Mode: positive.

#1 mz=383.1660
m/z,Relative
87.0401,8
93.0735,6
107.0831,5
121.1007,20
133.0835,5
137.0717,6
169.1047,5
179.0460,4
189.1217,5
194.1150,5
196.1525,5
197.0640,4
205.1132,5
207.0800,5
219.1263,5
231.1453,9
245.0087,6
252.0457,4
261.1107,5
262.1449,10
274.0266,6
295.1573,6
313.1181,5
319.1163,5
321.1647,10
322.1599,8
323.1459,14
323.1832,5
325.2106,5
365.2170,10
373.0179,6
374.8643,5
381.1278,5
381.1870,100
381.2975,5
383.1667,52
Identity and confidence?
Best ion formula, uncertain: C17H28NaO8+. A better scan would help confirm this. Retention 4.7 min.

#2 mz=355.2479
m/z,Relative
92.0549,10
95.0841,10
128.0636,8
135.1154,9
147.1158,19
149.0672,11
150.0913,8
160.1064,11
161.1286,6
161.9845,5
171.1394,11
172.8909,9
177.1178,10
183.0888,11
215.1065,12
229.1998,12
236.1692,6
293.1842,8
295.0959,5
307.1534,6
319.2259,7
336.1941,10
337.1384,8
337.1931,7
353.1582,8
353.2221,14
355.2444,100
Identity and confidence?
Best ion formula, uncertain: C18H36NaO5+. This ion alone may not settle the call. Retention 4.8 min.

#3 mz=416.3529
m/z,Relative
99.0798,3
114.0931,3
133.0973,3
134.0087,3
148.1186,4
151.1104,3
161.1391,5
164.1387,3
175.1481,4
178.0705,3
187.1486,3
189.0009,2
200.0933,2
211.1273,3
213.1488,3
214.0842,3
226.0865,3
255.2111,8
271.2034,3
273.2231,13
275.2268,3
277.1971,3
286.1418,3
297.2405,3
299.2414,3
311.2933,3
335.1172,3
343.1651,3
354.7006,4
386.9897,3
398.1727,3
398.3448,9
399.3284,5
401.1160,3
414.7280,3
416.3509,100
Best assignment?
Best ion formula, uncertain: C27H46NO2+. Retention 4.6 min.

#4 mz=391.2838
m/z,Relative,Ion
79.0526,4,
91.0520,4,
121.1010,10,C9H13+
133.0989,10,
135.1122,4,
147.1135,11,
152.1091,6,
175.1471,6,C13H19+
185.1280,5,
195.1726,4,
199.1487,12,
201.1345,4,
201.1621,5,C15H21+ (loss of C9H18O4)
215.1804,25,
216.1792,4,
247.1662,5,C16H23O2+ (loss of C8H16O2)
261.1849,10,
309.2520,7,
310.2683,5,
313.2178,7,
327.2661,48,C23H35O+ (loss of CH2O2 + H2O)
328.2670,7,
337.2570,6,
338.2622,7,
340.8616,4,
345.2684,5,
355.2630,46,
356.2622,8,
371.2363,4,
372.9257,4,
373.1744,7,
373.2716,100,C24H37O3+ (loss of H2O)
374.2754,19,
375.2926,7,
389.2640,5,
391.2782,15,C24H39O4+ (precursor)
What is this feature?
Best ion formula, uncertain: C24H39O4+. A better scan would help confirm this. Retention 4.8 min.

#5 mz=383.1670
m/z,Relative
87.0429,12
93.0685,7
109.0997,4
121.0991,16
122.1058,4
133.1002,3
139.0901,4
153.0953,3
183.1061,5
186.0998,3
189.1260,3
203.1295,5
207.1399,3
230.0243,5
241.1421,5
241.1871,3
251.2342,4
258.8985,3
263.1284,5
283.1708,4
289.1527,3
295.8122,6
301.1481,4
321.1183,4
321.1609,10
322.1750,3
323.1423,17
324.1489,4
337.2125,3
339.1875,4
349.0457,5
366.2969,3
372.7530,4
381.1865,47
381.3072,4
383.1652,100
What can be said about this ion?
Best ion formula, uncertain: C17H28NaO8+. A better scan would help confirm this. Retention 4.6 min.

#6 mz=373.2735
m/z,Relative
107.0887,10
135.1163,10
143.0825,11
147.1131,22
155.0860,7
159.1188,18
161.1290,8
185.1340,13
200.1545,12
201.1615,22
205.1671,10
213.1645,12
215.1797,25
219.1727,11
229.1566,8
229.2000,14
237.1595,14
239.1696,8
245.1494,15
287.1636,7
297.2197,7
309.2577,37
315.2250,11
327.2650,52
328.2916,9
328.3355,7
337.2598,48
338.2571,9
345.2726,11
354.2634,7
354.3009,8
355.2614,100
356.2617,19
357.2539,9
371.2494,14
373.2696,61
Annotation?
The ion is C24H37O3+. Retention 4.9 min.

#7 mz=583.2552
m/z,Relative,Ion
123.0811,7,
124.0794,12,
126.0743,8,
133.0835,8,
169.0607,7,
173.1279,7,C8H17N2O2+
177.1117,9,
190.0764,6,C15H10+•
199.1154,8,
225.1837,7,C14H25O2+
227.1216,7,C7H19N2O6+
227.2077,7,
238.1106,7,
253.1307,13,C16H17N2O+
273.2143,8,
283.1817,7,
297.1223,44,C17H17N2O3+
298.1169,12,C16H16N3O3+
299.1402,21,C22H19O+
343.1340,12,C26H17N+•
373.2096,6,C21H29N2O4+
452.2052,8,C26H30NO6+ (loss of C7H5N3)
459.2573,8,
475.6649,6,
483.3618,7,
500.2656,6,
509.7474,7,
546.3070,6,
547.2761,7,
551.3927,10,
557.2176,6,
566.7610,8,
569.3868,10,
581.2538,7,
581.3199,8,
583.2544,100,C33H35N4O6+ (precursor)
What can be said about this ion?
C33H35N4O6+; most likely C33H34N4O6 as [M+H]+. No structure assigned. Retention 4.7 min.

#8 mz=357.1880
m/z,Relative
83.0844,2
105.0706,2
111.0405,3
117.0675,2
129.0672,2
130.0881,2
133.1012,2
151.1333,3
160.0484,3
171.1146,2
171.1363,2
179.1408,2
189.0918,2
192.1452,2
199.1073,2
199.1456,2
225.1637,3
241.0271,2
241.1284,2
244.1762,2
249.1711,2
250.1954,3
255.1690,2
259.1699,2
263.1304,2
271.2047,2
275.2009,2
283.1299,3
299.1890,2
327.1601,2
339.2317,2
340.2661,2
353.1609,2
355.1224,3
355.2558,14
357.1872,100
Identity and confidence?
Low-mass fragments fit 133.1012 C10H13+, 83.0844 C6H11+. Retention 4.9 min.

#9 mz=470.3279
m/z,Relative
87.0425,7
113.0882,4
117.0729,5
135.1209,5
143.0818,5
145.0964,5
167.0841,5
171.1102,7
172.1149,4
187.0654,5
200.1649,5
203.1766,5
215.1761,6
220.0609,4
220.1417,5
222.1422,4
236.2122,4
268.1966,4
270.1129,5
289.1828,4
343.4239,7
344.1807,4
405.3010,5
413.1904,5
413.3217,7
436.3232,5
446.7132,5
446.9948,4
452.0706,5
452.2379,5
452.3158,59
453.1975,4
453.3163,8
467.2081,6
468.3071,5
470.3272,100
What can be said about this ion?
Precursor loses H2O to 452.3158. Low-mass fragments fit 87.0425 C4H7O2+. Retention 4.7 min.

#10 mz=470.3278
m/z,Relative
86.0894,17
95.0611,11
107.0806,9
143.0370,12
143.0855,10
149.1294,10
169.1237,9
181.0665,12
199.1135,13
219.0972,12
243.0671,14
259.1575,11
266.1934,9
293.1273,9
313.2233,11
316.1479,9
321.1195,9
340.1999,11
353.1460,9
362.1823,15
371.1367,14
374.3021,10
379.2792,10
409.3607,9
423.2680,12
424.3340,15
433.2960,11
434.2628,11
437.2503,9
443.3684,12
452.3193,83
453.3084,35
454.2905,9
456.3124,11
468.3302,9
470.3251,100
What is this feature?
Best ion formula, uncertain: C29H44NO4+. A better scan would help confirm this. Retention 4.6 min.

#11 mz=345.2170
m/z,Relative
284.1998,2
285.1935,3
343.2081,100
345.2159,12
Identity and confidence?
Best ion formula, uncertain: C20H29N2O3+. A better scan would help confirm this. Some main peaks are unassigned, so the spectrum may be mixed. Retention 4.8 min.

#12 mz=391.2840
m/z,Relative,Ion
81.0658,7,
121.0984,10,
131.0875,6,
133.1003,16,C10H13+
135.1174,14,
145.0977,5,
147.1180,14,
151.1106,6,C10H15O+
161.1321,6,C12H17+
171.1411,5,
175.1435,7,
187.1443,8,
200.1545,9,
213.1646,10,
215.1787,23,C16H23+ (loss of C8H16O4)
225.1636,7,
225.1817,5,
229.1607,10,
233.1846,6,
249.1868,7,
253.1975,6,
256.1737,7,
261.1819,13,C17H25O2+ (loss of C7H14O2)
263.1832,6,
309.2532,19,
310.2603,8,
327.2655,51,C23H35O+ (loss of CH2O2 + H2O)
328.2712,11,
329.2787,7,
337.2450,6,
338.2499,7,
355.2644,34,
356.2673,7,
373.2717,100,C24H37O3+ (loss of H2O)
374.2826,18,
391.2870,11,
Annotation?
Best ion formula, uncertain: C24H39O4+. A better scan would help confirm this. Retention 4.8 min.

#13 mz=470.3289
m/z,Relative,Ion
87.0478,7,
89.0557,5,
97.0631,10,
103.1319,6,
107.0800,5,
118.0958,6,
119.0878,8,
152.9077,8,
175.1360,6,
176.1348,5,
177.1354,7,
189.1658,11,
203.1279,7,C13H17NO+•
209.1363,5,
210.1327,5,
223.1660,5,
250.1034,5,
256.0861,5,
281.1749,6,C19H23NO+•
281.2224,5,
293.1336,5,
310.2711,5,C19H36NO2+ (loss of C10H8O2)
318.1861,5,
325.2252,6,
332.8958,7,
336.2711,5,
355.2655,7,
377.2028,8,
385.2997,5,
409.2912,5,
424.3115,8,
451.1477,5,
452.3152,55,C29H42NO3+ (loss of H2O)
453.3189,33,C29H43NO3+•
468.3405,10,
470.3252,100,C29H44NO4+ (precursor)
Identity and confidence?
Best ion formula, uncertain: C29H44NO4+. A better scan would help confirm this. Retention 4.7 min.

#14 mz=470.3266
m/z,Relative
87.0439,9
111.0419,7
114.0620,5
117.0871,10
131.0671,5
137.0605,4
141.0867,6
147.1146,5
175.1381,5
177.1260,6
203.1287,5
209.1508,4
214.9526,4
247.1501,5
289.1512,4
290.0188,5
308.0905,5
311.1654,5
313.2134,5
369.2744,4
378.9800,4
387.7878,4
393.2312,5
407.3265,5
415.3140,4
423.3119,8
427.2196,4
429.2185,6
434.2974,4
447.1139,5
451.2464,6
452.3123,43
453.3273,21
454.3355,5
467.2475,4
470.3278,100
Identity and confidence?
Precursor loses H2O to 452.3123. Low-mass fragments fit 87.0439 C4H7O2+. Retention 4.7 min.

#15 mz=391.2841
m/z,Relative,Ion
107.0836,2,
119.0854,3,
121.1009,4,
131.0846,2,
133.1006,5,C10H13+
145.1010,3,
147.1150,5,C11H15+
149.1314,3,
159.1157,5,C12H15+
161.1304,5,C12H17+
173.1298,3,
185.1336,3,
187.1490,2,
199.1483,7,
201.1627,8,C15H21+ (loss of C9H18O4)
211.1414,3,
213.1655,4,
215.1798,10,
239.1769,2,
247.1677,4,
261.1835,3,
309.2578,13,
310.2626,4,
319.2401,3,
327.2674,42,C23H35O+ (loss of CH2O2 + H2O)
328.2701,13,
337.2515,18,C24H33O+ (loss of 3 H2O)
338.2556,4,
355.2636,64,
356.2660,15,
357.2708,4,
373.2727,100,C24H37O3+ (loss of H2O)
374.2769,21,
375.2801,5,
389.2404,11,
391.2851,29,C24H39O4+ (precursor)
Which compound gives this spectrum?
[M+H]+ of C24H38O4; best candidate, uncertain: 12-Ketolithocholic acid, CC(CCC(=O)O)C1CCC2C3CCC4CC(O)CCC4(C)C3CC(=O)C12C. Class: Steroids and steroid derivatives. Retention 4.9 min.
Structure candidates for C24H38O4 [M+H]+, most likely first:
  12-Ketolithocholic acid, CC(CCC(=O)O)C1CCC2C3CCC4CC(O)CCC4(C)C3CC(=O)C12C (58%)
  CC(CCC(=O)O)C1CCC2C3CCC4CCCCC4(C)C3C(=O)C(O)C12C (7%)
  3beta-Hydroxy-11-oxo-5beta-cholan-24-oic Acid, CC(CCC(=O)O)C1CCC2C3CCC4CC(O)CCC4(C)C3C(=O)CC12C (4%)
  3a,7k-chenodeoxy-cholic-acid, CC(CCC(=O)O)C1CCC2C3C(=O)CC4CC(O)CCC4(C)C3CCC12C (4%)
  7beta-Hydroxy-12-oxo-5beta-cholan-24-oic Acid, CC(CCC(=O)O)C1CCC2C3C(O)CC4CCCCC4(C)C3CC(=O)C12C (4%)
  not listed (23%)

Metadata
Organism or sample type: Homo sapiens
Instrument: maXis impact HD
Material: stool (fecal swab)
Method: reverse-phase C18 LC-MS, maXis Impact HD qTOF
Extract: 90% ethanol-water
Study: American Gut Phase 1 - Metabolomics
